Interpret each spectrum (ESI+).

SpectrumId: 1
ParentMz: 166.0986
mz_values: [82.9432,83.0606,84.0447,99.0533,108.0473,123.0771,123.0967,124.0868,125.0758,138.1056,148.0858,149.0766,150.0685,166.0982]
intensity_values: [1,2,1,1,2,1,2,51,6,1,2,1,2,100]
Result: Likely formula C8H11N3O ([M+H]+, ion C8H12N3O+). A better scan would help confirm this. Elutes at 9.3 min.
Structure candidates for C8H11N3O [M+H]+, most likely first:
- N-(2,5-dimethylpyrimidin-4-yl)acetamide, CC(=O)Nc1nc(C)ncc1C (in silico): 0.06
- N-(2,6-dimethylpyrimidin-4-yl)acetamide, CC(=O)Nc1cc(C)nc(C)n1 (in silico): 0.04
- N-(4,6-dimethylpyrimidin-2-yl)acetamide, CC(=O)Nc1nc(C)cc(C)n1: 0.04
- none of these: 0.86
Peak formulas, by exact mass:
- 124.0868 C6H10N3+ (loss of C2H2O)
- 166.0982 precursor

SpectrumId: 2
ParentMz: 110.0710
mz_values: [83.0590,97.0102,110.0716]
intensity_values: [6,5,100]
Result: Tentative composition C5H8N3+. A better scan would help confirm this. Elutes at 9.3 min.

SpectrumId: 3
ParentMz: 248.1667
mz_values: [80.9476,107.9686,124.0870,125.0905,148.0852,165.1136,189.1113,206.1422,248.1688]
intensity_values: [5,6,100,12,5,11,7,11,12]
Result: Tentative composition C11H23N2O4+. What was isolated is the M+1 isotope of that ion. Elutes at 9.4 min.

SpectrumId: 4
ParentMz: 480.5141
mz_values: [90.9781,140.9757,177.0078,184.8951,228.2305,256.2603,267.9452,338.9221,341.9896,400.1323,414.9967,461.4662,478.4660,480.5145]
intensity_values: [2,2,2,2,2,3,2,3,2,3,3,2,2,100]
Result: Tentative composition C32H66NO+. Elutes at 9.5 min.

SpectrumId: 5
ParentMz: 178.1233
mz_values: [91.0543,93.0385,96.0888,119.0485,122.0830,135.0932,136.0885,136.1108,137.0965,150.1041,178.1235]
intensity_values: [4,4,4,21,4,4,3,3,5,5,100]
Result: Likely formula C11H15NO ([M+H]+, ion C11H16NO+). Elutes at 9.6 min.
Peak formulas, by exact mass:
- 91.0543 C7H7+ (loss of C4H9NO)
- 119.0485 C8H7O+ (loss of C3H9N)
- 136.0885 C9H12O+•
- 136.1108 C9H14N+ (loss of C2H2O)
- 137.0965 C9H13O+ (loss of C2H3N)
- 150.1041 C10H14O+•
- 178.1235 precursor

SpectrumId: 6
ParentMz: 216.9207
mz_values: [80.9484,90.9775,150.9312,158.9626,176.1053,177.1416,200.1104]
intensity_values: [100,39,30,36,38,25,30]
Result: Likely inorganic or metal-containing ion. A better scan would help confirm this. Elutes at 9.7 min.

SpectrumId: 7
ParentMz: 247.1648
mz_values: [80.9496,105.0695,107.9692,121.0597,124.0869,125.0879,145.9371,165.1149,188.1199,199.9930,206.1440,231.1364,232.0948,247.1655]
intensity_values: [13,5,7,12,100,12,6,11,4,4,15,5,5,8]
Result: Tentative composition C11H23N2O4+. Elutes at 9.7 min.

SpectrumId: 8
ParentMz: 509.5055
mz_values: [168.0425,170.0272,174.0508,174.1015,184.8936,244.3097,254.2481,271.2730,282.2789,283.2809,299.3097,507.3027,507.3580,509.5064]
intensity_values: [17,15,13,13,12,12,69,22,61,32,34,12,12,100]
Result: Tentative composition C32H65N2O2+. A better scan would help confirm this. Elutes at 9.7 min.

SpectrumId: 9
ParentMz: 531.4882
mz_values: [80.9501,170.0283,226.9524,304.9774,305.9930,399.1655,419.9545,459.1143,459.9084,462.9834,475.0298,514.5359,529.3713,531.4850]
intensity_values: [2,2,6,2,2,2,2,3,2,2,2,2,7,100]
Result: Tentative composition C32H64N2NaO2+. This ion alone may not settle the call. Elutes at 9.7 min.

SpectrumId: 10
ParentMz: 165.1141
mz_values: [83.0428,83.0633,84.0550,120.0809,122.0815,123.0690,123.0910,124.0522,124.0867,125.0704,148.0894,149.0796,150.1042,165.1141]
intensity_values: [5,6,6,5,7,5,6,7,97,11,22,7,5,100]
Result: The ion is C8H13N4+. A better scan would help confirm this. Elutes at 9.8 min.
Peak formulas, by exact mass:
- 84.0550 C3H6N3+ (loss of C5H7N)
- 123.0910 C7H11N2+ (loss of CH2N2)
- 124.0867 C6H10N3+ (loss of C2H3N)
- 165.1141 precursor

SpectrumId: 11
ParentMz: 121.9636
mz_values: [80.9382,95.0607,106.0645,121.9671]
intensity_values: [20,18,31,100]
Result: Likely inorganic or metal-containing ion. A better scan would help confirm this. Elutes at 9.8 min.

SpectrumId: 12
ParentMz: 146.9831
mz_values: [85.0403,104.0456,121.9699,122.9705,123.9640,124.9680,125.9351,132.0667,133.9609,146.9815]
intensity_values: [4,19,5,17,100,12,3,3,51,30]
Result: Likely inorganic or metal-containing ion. Elutes at 9.9 min.

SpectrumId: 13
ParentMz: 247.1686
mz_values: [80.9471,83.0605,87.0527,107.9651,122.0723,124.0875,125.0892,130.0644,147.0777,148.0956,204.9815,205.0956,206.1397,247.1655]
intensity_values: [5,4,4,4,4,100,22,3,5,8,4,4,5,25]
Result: Tentative composition C16H23O2+. A better scan would help confirm this. Elutes at 9.9 min.

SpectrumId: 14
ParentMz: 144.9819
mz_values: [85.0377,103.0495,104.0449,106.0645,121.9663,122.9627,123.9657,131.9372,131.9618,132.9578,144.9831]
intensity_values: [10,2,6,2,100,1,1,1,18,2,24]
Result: Likely inorganic or metal-containing ion. Elutes at 9.9 min.

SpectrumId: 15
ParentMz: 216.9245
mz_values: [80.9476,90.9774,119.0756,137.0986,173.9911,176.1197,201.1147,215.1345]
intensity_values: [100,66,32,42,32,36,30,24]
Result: Likely salt cluster ion: C2O2ClF3Na3+. A better scan would help confirm this. Elutes at 9.9 min.

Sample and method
Acquired on: maXis
Study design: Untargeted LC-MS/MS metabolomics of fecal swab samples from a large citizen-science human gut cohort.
Run type: blank
Dataset: AmericanGut3K dataset
